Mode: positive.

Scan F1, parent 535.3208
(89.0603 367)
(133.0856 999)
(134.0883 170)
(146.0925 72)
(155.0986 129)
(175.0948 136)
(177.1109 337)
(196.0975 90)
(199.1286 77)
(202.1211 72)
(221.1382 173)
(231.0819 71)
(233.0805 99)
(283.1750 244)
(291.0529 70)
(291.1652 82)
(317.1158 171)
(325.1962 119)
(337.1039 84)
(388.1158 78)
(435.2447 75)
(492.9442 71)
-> Fragments with one fitting formula: 133.0856 C6H13O3+, 89.0603 C4H9O2+. Often a marker: 133.0856 (polyethylene glycol unit), 89.0603 (polyethylene glycol unit); isomers are possible. It comes off at 4.4 min.

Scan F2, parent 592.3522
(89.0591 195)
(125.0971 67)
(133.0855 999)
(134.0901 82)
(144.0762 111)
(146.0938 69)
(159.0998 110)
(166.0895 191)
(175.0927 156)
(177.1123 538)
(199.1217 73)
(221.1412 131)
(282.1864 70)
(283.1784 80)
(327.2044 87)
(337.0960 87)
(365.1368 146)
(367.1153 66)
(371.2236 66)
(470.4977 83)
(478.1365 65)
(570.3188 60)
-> Fragments with one fitting formula: 144.0762 C5H10N3O2+, 133.0855 C6H13O3+, 89.0591 C4H9O2+. Often a marker: 133.0855 (polyethylene glycol unit), 89.0591 (polyethylene glycol unit); isomers are possible. It comes off at 4.5 min.

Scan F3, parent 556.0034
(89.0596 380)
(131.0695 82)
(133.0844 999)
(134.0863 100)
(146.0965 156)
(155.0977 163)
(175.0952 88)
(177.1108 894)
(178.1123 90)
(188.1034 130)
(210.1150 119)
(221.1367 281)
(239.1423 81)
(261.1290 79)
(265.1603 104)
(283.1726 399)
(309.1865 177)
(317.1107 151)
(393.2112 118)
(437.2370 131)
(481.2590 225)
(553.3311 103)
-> Fragments with one fitting formula: 146.0965 C10H12N+, 89.0596 C4H9O2+. Often a marker: 89.0596 (polyethylene glycol unit); isomers are possible. It comes off at 4.4 min.

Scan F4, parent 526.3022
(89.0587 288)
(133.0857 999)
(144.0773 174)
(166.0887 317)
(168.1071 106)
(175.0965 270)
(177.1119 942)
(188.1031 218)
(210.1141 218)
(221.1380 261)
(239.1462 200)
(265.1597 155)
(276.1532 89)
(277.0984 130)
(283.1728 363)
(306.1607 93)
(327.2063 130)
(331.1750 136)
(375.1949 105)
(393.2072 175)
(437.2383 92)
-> Fragments with one fitting formula: 133.0857 C6H13O3+, 89.0587 C4H9O2+. Often a marker: 133.0857 (polyethylene glycol unit), 89.0587 (polyethylene glycol unit); isomers are possible. It comes off at 4.4 min.

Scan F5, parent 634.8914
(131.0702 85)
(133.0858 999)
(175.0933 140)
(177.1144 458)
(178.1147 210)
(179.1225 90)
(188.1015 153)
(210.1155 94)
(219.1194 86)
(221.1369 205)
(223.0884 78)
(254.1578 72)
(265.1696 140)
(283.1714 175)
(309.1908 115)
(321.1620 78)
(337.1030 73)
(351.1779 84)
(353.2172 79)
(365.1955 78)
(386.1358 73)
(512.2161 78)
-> Fragments with one fitting formula: 133.0858 C6H13O3+, 131.0702 C6H11O3+. Often a marker: 133.0858 (polyethylene glycol unit); isomers are possible. It comes off at 4.2 min.

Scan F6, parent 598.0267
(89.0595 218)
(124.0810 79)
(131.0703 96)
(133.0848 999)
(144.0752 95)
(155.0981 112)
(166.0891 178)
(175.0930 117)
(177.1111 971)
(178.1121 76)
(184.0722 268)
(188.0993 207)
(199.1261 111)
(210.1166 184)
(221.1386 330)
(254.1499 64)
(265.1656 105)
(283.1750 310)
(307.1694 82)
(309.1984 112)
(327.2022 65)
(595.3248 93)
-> Fragments with one fitting formula: 131.0703 C6H11O3+, 89.0595 C4H9O2+. Often a marker: 89.0595 (polyethylene glycol unit); isomers are possible. It comes off at 4.5 min.

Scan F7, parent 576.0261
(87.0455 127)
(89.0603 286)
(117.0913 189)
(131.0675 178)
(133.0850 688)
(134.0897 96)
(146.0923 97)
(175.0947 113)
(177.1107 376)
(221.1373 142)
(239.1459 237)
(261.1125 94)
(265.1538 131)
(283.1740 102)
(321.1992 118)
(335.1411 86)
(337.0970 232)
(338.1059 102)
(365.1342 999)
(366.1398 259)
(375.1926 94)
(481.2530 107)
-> Fragments with one fitting formula: 117.0913 C6H13O2+, 89.0603 C4H9O2+. Often a marker: 89.0603 (polyethylene glycol unit); isomers are possible. It comes off at 4.5 min.

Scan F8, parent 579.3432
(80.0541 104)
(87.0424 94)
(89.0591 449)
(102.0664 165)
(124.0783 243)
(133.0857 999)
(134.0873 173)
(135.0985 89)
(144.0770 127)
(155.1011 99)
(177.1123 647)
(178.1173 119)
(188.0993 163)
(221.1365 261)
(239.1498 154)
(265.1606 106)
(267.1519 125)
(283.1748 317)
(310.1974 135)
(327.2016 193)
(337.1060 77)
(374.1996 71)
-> Fragments with one fitting formula: 133.0857 C6H13O3+, 89.0591 C4H9O2+. Often a marker: 133.0857 (polyethylene glycol unit), 89.0591 (polyethylene glycol unit); isomers are possible. It comes off at 4.5 min.

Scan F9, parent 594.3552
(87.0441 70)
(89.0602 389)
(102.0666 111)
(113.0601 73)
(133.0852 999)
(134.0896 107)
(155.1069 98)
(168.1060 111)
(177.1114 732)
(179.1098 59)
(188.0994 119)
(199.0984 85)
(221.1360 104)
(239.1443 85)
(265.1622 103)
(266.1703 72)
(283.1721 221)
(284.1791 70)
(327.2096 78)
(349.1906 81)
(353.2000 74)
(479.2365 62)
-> Fragments with one fitting formula: 155.1069 C9H15O2+, 113.0601 C6H9O2+, 89.0602 C4H9O2+. Often a marker: 89.0602 (polyethylene glycol unit); isomers are possible. It comes off at 4.5 min.

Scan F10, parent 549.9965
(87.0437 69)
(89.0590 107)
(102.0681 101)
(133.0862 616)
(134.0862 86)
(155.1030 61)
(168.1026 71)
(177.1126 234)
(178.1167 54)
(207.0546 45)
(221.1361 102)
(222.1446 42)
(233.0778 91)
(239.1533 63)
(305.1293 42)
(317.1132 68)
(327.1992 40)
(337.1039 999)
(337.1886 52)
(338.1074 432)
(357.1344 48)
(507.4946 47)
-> Fragments with one fitting formula: 133.0862 C6H13O3+, 89.0590 C4H9O2+, 87.0437 C4H7O2+. Often a marker: 133.0862 (polyethylene glycol unit); isomers are possible. It comes off at 4.5 min.

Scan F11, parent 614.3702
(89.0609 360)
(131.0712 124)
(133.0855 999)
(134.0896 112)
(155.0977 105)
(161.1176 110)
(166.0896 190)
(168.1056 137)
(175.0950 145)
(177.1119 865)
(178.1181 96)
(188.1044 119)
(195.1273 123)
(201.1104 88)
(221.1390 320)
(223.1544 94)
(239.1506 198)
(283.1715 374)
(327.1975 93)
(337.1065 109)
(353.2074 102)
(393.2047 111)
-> Fragments with one fitting formula: 161.1176 C8H17O3+, 133.0855 C6H13O3+. Often a marker: 133.0855 (polyethylene glycol unit); isomers are possible. It comes off at 4.5 min.

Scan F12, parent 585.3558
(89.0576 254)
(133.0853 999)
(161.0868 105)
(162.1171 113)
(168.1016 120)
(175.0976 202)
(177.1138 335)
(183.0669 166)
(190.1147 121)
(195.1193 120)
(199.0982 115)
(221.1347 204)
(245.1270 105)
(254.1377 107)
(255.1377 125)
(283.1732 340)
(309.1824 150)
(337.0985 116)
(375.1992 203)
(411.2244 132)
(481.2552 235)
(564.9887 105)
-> Unassigned. It comes off at 4.5 min.

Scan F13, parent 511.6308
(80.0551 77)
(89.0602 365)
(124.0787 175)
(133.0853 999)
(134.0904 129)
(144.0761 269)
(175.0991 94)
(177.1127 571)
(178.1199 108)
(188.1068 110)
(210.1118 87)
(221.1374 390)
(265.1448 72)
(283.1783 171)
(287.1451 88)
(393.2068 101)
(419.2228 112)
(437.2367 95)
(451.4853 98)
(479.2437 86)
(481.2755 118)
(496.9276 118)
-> Fragments with one fitting formula: 144.0761 C5H10N3O2+, 89.0602 C4H9O2+. Often a marker: 89.0602 (polyethylene glycol unit); isomers are possible. It comes off at 4.4 min.

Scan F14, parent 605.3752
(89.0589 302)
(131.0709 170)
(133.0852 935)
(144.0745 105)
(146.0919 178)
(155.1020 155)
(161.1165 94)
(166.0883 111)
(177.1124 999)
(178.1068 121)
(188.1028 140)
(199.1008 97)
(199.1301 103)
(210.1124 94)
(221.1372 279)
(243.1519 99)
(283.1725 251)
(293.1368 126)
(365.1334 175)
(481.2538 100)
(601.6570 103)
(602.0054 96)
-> Fragments with one fitting formula: 146.0919 C5H12N3O2+, 89.0589 C4H9O2+. Often a marker: 89.0589 (polyethylene glycol unit); isomers are possible. It comes off at 4.5 min.

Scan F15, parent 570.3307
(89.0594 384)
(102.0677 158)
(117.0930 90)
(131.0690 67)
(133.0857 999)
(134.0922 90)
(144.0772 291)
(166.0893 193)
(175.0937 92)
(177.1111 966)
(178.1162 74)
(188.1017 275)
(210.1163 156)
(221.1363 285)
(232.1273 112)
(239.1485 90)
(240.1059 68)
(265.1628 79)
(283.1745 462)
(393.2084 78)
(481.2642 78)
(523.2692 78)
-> Fragments with one fitting formula: 133.0857 C6H13O3+, 89.0594 C4H9O2+. Often a marker: 133.0857 (polyethylene glycol unit), 89.0594 (polyethylene glycol unit); isomers are possible. It comes off at 4.4 min.

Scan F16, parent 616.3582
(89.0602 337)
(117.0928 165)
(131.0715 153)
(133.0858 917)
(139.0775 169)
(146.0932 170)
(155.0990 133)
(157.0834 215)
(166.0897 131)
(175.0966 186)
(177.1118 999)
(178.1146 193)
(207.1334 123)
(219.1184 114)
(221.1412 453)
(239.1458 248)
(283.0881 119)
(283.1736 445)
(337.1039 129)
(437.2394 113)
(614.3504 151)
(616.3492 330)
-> Fragments with one fitting formula: 133.0858 C6H13O3+, 89.0602 C4H9O2+. Often a marker: 133.0858 (polyethylene glycol unit), 89.0602 (polyethylene glycol unit); isomers are possible. It comes off at 4.5 min.

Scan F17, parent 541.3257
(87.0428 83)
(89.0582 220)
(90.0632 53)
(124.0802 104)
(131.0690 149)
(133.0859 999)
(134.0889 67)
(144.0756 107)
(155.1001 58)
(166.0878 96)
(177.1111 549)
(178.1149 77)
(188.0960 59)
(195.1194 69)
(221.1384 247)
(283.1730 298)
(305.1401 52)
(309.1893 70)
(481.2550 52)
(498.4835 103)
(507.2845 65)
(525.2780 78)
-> Fragments with one fitting formula: 144.0756 C5H10N3O2+, 133.0859 C6H13O3+. Often a marker: 133.0859 (polyethylene glycol unit); isomers are possible. It comes off at 4.4 min.

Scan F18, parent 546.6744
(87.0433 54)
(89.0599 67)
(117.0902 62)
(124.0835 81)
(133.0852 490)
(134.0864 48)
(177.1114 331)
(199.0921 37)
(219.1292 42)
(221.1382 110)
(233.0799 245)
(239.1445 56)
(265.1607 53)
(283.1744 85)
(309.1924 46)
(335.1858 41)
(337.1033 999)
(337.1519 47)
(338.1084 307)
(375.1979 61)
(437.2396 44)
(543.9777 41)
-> Fragments with one fitting formula: 89.0599 C4H9O2+, 87.0433 C4H7O2+. It comes off at 4.4 min.

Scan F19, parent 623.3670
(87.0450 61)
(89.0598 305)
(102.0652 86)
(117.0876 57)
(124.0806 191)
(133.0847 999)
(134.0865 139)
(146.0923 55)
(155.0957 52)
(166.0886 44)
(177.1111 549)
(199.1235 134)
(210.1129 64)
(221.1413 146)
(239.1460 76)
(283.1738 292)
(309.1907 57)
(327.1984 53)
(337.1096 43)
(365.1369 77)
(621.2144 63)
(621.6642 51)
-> Fragments with one fitting formula: 102.0652 C3H8N3O+, 89.0598 C4H9O2+. Often a marker: 89.0598 (polyethylene glycol unit); isomers are possible. It comes off at 4.5 min.

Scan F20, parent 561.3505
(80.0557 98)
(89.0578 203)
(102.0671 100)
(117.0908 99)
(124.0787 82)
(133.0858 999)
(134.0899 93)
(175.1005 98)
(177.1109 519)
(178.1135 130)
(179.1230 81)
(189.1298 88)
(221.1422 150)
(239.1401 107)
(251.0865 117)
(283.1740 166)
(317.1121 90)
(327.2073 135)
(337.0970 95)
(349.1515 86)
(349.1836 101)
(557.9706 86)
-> Fragments with one fitting formula: 133.0858 C6H13O3+, 117.0908 C6H13O2+. Often a marker: 133.0858 (polyethylene glycol unit); isomers are possible. It comes off at 4.5 min.

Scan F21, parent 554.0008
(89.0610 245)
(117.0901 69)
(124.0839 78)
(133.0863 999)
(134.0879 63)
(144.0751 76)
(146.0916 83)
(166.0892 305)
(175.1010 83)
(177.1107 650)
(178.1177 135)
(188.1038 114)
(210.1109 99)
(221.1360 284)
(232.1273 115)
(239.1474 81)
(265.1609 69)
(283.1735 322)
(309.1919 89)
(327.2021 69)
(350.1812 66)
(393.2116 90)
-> Fragments with one fitting formula: 146.0916 C5H12N3O2+, 133.0863 C6H13O3+. Often a marker: 133.0863 (polyethylene glycol unit); isomers are possible. It comes off at 4.4 min.

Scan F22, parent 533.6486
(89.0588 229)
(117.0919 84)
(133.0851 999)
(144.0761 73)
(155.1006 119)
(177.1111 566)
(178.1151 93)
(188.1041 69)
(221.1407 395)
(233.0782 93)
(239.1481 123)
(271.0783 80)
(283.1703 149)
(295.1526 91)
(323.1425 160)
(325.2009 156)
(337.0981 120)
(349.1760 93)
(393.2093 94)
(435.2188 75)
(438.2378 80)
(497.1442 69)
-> Fragments with one fitting formula: 144.0761 C5H10N3O2+, 89.0588 C4H9O2+. Often a marker: 89.0588 (polyethylene glycol unit); isomers are possible. It comes off at 4.4 min.

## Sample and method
Organism or sample type: Homo sapiens
Acquired on: maXis
Study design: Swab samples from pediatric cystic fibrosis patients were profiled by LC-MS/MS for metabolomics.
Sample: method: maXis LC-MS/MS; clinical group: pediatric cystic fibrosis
Data set: Pediatric CF samples
